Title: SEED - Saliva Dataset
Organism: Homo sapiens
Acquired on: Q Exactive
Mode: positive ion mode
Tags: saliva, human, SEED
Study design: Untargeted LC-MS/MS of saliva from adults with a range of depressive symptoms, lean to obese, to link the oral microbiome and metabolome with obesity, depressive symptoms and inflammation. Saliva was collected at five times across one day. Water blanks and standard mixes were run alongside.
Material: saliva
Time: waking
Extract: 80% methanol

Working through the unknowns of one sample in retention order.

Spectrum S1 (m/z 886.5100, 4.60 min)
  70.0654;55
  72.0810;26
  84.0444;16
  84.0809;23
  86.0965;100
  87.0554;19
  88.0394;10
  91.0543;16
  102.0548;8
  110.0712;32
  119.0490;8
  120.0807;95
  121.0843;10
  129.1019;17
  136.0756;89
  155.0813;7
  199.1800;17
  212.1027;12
Small ions: 136.0756 C8H10NO+, 120.0807 C8H10N+, 86.0965 C5H12N+. Possible markers: 136.0756 (tyrosine immonium), 120.0807 (phenylalanine immonium), 86.0965 (leucine or isoleucine immonium).

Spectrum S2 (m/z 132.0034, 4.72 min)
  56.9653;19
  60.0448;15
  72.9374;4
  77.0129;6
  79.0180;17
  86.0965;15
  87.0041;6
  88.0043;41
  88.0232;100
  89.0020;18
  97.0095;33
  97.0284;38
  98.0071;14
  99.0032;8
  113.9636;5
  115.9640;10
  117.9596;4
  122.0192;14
No confident match or formula.

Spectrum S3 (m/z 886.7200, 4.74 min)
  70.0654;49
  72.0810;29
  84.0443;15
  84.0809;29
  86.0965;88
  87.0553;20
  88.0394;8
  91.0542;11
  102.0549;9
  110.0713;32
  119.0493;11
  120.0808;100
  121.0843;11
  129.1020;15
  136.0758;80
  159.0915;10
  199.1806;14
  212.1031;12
Small ions: 136.0758 C8H10NO+, 120.0808 C8H10N+, 86.0965 C5H12N+. Possible markers: 136.0758 (tyrosine immonium), 120.0808 (phenylalanine immonium), 86.0965 (leucine or isoleucine immonium).

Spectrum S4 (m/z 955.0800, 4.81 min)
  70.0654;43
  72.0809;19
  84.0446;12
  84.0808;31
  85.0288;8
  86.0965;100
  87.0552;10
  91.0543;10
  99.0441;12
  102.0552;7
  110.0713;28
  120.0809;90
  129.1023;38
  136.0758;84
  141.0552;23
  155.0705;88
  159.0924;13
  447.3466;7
Small ions: 155.0705 C8H11O3+, 120.0809 C8H10N+, 86.0965 C5H12N+. Possible markers: 120.0809 (phenylalanine immonium), 86.0965 (leucine or isoleucine immonium).

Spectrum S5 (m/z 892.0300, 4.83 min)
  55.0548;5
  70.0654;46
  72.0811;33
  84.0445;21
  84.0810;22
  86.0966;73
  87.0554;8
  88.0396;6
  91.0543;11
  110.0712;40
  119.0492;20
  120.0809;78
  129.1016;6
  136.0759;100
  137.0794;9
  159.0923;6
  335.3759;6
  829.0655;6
Small ions: 136.0759 C8H10NO+, 120.0809 C8H10N+, 86.0966 C5H12N+. Possible markers: 136.0759 (tyrosine immonium), 120.0809 (phenylalanine immonium), 86.0966 (leucine or isoleucine immonium).

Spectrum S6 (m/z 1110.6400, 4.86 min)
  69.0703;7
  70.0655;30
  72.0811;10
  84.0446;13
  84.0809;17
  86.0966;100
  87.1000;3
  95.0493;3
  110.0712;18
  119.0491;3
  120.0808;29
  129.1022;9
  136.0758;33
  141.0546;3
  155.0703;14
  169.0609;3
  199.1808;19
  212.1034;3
Small ions: 136.0758 C8H10NO+, 86.0966 C5H12N+, 70.0655 C4H8N+. Possible markers: 136.0758 (tyrosine immonium), 86.0966 (leucine or isoleucine immonium), 70.0655 (proline immonium).

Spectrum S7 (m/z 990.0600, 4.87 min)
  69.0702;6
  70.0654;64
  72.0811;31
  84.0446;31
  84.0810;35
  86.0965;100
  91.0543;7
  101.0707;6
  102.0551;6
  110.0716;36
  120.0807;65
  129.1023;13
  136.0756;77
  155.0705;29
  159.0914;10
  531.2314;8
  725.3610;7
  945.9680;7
Small ions: 136.0756 C8H10NO+, 120.0807 C8H10N+, 86.0965 C5H12N+. Possible markers: 136.0756 (tyrosine immonium), 120.0807 (phenylalanine immonium), 86.0965 (leucine or isoleucine immonium).

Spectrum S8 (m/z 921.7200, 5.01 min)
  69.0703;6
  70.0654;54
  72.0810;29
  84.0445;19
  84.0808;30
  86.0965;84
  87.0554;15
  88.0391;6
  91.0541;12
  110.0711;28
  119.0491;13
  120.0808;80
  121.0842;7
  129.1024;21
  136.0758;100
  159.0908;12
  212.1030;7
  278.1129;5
Small ions: 136.0758 C8H10NO+, 120.0808 C8H10N+, 86.0965 C5H12N+. Possible markers: 136.0758 (tyrosine immonium), 120.0808 (phenylalanine immonium), 86.0965 (leucine or isoleucine immonium).

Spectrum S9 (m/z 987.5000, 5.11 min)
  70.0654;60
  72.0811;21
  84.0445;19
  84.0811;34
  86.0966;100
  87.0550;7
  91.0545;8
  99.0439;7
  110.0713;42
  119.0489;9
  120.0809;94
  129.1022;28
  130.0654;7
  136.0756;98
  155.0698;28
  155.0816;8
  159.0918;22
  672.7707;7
Small ions: 136.0756 C8H10NO+, 120.0809 C8H10N+, 86.0966 C5H12N+. Possible markers: 136.0756 (tyrosine immonium), 120.0809 (phenylalanine immonium), 86.0966 (leucine or isoleucine immonium).

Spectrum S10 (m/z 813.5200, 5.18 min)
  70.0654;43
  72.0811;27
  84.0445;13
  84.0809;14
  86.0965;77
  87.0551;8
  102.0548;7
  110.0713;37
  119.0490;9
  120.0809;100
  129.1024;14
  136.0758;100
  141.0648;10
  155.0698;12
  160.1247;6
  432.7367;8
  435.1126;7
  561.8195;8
Small ions: 136.0758 C8H10NO+, 120.0809 C8H10N+, 86.0965 C5H12N+. Possible markers: 136.0758 (tyrosine immonium), 120.0809 (phenylalanine immonium), 86.0965 (leucine or isoleucine immonium).

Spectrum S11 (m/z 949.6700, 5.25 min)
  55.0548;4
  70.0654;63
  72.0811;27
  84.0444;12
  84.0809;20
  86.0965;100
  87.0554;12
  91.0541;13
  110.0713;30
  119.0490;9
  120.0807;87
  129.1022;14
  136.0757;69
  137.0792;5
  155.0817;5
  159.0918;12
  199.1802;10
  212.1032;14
Small ions: 136.0757 C8H10NO+, 120.0807 C8H10N+, 86.0965 C5H12N+. Possible markers: 136.0757 (tyrosine immonium), 120.0807 (phenylalanine immonium), 86.0965 (leucine or isoleucine immonium).

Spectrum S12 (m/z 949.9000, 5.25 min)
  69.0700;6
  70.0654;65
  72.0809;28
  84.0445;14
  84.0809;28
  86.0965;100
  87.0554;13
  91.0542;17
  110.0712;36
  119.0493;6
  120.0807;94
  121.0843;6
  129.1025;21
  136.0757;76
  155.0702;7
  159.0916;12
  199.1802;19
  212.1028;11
Small ions: 136.0757 C8H10NO+, 120.0807 C8H10N+, 86.0965 C5H12N+. Possible markers: 136.0757 (tyrosine immonium), 120.0807 (phenylalanine immonium), 86.0965 (leucine or isoleucine immonium).

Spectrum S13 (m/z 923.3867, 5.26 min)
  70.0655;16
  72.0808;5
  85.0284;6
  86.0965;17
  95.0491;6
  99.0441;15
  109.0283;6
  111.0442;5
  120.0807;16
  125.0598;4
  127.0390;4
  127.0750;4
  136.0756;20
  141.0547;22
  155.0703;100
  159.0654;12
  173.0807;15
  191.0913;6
Small ions: 155.0703 C8H11O3+, 141.0547 C7H9O3+, 136.0756 C8H10NO+. Possible markers: 136.0756 (tyrosine immonium).

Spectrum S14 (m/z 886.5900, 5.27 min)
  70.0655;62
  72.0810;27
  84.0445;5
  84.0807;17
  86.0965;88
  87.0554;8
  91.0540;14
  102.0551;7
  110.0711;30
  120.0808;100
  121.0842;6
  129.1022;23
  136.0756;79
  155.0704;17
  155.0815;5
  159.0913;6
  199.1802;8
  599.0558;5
Small ions: 136.0756 C8H10NO+, 120.0808 C8H10N+, 86.0965 C5H12N+. Possible markers: 136.0756 (tyrosine immonium), 120.0808 (phenylalanine immonium), 86.0965 (leucine or isoleucine immonium).

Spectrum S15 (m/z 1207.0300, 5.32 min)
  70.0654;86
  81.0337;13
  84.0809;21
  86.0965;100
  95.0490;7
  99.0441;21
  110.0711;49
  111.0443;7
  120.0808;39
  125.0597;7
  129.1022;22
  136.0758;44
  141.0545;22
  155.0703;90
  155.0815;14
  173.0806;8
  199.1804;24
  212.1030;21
Small ions: 155.0703 C8H11O3+, 86.0965 C5H12N+, 70.0654 C4H8N+. Possible markers: 86.0965 (leucine or isoleucine immonium), 70.0654 (proline immonium).
